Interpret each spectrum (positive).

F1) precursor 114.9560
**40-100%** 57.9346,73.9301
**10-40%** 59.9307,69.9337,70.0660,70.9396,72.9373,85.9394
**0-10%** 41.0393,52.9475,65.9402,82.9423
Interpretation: Reads as inorganic or metal-containing ion. Confidence 0.80.

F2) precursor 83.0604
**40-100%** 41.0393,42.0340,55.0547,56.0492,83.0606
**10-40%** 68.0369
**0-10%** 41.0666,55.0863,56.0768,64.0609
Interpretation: Ion formula C4H7N2+; adduct and structure open. Confidence 1.00.
Fragment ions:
- 41.0393 C3H5+ loss of CH2N2
- 42.0340 C2H4N+ loss of C2H3N
- 56.0492 C3H6N+ loss of HCN
- 83.0606 precursor

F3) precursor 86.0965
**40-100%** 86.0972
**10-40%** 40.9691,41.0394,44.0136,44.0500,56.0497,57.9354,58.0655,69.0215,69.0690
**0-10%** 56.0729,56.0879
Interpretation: C5H12N+; most likely C5H11N as [M+H]+. No structure assigned. Confidence 0.77.
Ranked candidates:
- Piperidine, C1CCNCC1 as [M+H]+: 28%
- 2-ethyl-3-methylaziridine, CCC1NC1C as [M+H]+: 11%
- 2-ethyl-2-methylaziridine, CCC1(C)CN1 as [M+H]+: 3%
- 5-Amino-1-pentanol, NCCCCCO as [M+H-H2O]+: 3%
- none of these: 55%
Fragment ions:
- 41.0394 C3H5+ loss of C2H7N
- 44.0500 C2H6N+ loss of C3H6
- 56.0497 C3H6N+ loss of C2H6
- 58.0655 C3H8N+ loss of C2H4
- 69.0690 C5H9+ loss of NH3
- 86.0972 precursor

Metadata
Organism or sample type: Homo sapiens
Instrument: 6545 Q-TOF LC/MS
Dataset: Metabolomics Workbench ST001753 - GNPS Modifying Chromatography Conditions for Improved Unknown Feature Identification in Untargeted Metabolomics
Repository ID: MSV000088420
